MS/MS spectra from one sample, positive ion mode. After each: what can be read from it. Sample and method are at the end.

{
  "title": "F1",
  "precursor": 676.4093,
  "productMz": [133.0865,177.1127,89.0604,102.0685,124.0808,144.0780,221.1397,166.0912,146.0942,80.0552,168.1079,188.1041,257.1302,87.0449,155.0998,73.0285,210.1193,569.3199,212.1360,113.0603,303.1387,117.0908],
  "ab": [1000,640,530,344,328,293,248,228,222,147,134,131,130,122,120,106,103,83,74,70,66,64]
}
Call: By mass alone: 89.0604 C4H9O2+, 87.0449 C4H7O2+, 73.0285 C3H5O2+. Eluted at 314 s.

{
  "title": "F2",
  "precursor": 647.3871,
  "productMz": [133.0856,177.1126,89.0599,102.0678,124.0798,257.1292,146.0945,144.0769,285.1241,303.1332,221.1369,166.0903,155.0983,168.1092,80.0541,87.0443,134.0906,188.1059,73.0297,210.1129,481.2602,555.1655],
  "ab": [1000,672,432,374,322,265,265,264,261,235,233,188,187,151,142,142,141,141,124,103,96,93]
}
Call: By mass alone: 89.0599 C4H9O2+, 87.0443 C4H7O2+, 73.0297 C3H5O2+. Eluted at 315 s.

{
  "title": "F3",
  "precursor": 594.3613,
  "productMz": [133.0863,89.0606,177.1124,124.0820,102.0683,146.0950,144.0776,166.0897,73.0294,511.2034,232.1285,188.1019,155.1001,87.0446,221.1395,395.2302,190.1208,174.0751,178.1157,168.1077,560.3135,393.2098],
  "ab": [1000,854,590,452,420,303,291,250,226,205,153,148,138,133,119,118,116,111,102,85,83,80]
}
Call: By mass alone: 89.0606 C4H9O2+, 87.0446 C4H7O2+, 73.0294 C3H5O2+. Eluted at 317 s.

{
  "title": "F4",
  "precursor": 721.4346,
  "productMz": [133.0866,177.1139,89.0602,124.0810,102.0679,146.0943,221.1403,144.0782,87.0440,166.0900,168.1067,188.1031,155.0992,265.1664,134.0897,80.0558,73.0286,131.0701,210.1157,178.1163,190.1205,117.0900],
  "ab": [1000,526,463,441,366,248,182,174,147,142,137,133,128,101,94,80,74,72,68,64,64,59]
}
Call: By mass alone: 89.0602 C4H9O2+, 87.0440 C4H7O2+, 73.0286 C3H5O2+. Eluted at 317 s.

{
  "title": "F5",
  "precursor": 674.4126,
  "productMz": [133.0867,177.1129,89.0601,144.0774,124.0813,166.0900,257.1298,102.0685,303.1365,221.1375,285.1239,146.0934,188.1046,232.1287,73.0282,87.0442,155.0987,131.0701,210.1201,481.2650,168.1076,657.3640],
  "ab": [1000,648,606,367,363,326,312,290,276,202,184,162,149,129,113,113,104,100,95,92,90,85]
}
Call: By mass alone: 89.0601 C4H9O2+, 87.0442 C4H7O2+, 73.0282 C3H5O2+. Eluted at 317 s.

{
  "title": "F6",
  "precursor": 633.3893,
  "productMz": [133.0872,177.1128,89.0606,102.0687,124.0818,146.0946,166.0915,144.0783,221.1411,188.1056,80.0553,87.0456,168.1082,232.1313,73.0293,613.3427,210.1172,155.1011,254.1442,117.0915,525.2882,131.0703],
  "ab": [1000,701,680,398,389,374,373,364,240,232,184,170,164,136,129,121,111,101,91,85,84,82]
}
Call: By mass alone: 89.0606 C4H9O2+, 73.0293 C3H5O2+. Eluted at 319 s.

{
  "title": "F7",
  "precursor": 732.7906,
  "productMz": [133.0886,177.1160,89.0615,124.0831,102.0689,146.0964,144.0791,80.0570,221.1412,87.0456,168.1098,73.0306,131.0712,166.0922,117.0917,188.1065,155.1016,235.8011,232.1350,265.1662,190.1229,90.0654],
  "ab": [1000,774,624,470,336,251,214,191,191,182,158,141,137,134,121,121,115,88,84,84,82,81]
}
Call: By mass alone: 146.0964 C10H12N+, 117.0917 C6H13O2+. Eluted at 322 s.

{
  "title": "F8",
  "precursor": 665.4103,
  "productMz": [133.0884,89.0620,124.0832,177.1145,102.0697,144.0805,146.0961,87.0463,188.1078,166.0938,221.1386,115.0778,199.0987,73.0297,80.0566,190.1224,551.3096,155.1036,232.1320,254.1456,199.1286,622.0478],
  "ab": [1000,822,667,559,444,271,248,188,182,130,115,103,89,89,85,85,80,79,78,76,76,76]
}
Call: By mass alone: 146.0961 C10H12N+, 144.0805 C10H10N+. Eluted at 325 s.

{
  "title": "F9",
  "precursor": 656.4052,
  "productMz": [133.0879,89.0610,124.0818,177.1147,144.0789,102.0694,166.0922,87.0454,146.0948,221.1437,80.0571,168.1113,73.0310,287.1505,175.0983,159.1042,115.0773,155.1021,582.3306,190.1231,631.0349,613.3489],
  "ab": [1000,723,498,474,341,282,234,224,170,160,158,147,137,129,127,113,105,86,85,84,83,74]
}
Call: By mass alone: 89.0610 C4H9O2+. Eluted at 325 s.

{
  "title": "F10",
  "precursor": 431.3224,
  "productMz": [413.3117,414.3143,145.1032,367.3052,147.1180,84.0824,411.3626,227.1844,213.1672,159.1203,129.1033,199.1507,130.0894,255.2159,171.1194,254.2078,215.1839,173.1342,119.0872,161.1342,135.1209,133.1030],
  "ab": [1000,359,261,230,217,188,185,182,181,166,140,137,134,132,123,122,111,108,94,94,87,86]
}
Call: Mass differences fit H2O to 413.3117, CH2O2 + H2O to 367.3052. By mass alone: 129.1033 C6H13N2O+. Eluted at 326 s.

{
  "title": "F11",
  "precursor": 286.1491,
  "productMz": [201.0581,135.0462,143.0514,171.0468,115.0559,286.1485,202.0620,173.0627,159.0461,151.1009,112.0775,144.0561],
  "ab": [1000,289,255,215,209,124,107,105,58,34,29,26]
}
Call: Candidate ion formulas, none certain: C14H24NO3S+ (69% of fragment height). Eluted at 329 s.

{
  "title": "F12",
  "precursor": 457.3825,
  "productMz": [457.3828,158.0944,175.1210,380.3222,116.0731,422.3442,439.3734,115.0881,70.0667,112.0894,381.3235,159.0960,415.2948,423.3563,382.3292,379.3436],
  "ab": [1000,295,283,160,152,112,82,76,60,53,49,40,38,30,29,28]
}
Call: Mass differences fit H2O to 439.3734, H2O + NH3 to 422.3442. Eluted at 330 s.

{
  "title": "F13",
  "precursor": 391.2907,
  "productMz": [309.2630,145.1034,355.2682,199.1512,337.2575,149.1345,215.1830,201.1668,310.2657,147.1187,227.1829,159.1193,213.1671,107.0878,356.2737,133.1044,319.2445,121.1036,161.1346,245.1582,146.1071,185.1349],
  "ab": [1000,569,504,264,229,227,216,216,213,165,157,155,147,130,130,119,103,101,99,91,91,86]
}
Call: Mass differences fit 2 H2O to 355.2682, 3 H2O to 337.2575. Eluted at 336 s.

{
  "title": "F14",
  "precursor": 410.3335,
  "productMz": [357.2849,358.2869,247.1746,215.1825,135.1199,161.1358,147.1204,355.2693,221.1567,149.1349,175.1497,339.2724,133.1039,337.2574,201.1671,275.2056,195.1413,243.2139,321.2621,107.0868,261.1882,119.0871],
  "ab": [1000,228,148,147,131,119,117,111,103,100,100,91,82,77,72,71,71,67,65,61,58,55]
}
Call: By mass alone: 107.0868 C8H11+. Eluted at 356 s.

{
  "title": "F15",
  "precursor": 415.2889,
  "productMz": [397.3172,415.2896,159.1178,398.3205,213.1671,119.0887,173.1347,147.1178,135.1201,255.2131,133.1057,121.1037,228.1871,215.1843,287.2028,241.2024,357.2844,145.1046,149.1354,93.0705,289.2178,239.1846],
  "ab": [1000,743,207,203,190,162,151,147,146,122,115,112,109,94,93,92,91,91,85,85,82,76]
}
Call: By mass alone: 159.1178 C12H15+, 147.1178 C11H15+, 93.0705 C7H9+. Eluted at 359 s.

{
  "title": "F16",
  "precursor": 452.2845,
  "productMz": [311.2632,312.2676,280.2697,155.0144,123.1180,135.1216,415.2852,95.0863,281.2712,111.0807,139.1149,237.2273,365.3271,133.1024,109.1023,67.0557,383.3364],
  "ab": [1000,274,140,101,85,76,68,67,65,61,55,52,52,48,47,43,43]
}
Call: Mass differences fit C2H8NO4P to 311.2632. By mass alone: 123.1180 C9H15+, 95.0863 C7H11+. Eluted at 361 s.

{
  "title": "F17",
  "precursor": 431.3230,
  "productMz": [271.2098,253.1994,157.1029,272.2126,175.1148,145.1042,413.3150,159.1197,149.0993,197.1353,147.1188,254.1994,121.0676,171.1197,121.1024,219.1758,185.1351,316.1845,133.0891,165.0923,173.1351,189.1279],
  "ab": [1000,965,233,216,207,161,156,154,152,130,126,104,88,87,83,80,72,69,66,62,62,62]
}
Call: By mass alone: 121.1024 C9H13+. Eluted at 385 s.

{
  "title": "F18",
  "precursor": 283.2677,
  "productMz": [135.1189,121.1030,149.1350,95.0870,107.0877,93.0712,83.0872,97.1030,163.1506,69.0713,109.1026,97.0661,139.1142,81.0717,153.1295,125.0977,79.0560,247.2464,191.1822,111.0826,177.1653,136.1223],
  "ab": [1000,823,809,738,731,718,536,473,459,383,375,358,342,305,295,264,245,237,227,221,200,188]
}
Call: Mass differences fit 2 H2O to 247.2464. Eluted at 420 s.

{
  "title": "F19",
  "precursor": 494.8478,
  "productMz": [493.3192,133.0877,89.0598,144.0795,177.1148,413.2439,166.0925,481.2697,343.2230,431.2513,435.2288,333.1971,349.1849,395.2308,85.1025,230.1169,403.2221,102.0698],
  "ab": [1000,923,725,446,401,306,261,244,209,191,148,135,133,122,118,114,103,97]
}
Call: By mass alone: 89.0598 C4H9O2+, 85.1025 C6H13+. Eluted at 438 s.

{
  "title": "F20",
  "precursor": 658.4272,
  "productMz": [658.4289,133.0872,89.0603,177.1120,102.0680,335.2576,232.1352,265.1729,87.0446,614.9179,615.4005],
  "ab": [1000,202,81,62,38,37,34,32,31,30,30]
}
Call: By mass alone: 89.0603 C4H9O2+, 87.0446 C4H7O2+. Eluted at 451 s.

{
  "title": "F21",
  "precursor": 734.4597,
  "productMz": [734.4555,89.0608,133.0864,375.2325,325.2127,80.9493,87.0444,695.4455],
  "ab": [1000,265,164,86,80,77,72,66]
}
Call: By mass alone: 89.0608 C4H9O2+, 87.0444 C4H7O2+. Candidate ion formulas, none certain: C37H69NO11P+ (88% of fragment height). Eluted at 476 s.

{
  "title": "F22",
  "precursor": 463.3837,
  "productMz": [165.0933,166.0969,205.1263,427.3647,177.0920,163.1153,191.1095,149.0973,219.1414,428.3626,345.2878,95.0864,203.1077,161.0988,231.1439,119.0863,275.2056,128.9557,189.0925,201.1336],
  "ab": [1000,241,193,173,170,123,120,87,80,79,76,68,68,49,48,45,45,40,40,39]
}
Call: Mass differences fit 2 H2O to 427.3647. By mass alone: 95.0864 C7H11+. Eluted at 485 s.

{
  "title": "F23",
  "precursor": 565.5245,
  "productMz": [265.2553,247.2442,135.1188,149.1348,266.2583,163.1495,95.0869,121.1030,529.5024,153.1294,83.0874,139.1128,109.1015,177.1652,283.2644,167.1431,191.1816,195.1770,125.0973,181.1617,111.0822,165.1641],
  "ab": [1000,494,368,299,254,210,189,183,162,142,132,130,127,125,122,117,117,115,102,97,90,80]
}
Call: Composition C36H69O4+; not identified further. A better scan would help confirm this. Much of the strong signal is not assigned to this ion. Eluted at 504 s.

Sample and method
Organism or sample type: Homo sapiens
MS platform: maXis
Preparation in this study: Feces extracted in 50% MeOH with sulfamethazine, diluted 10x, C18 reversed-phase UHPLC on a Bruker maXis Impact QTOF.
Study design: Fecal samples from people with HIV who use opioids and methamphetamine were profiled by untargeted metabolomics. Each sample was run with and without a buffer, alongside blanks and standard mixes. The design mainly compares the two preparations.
Sample: clinical group: HIV infection with opioid and methamphetamine addiction; treatment: with buffer; extract: 50% methanol; material: feces; method: C18 RP-UHPLC, Bruker maXis Impact
Data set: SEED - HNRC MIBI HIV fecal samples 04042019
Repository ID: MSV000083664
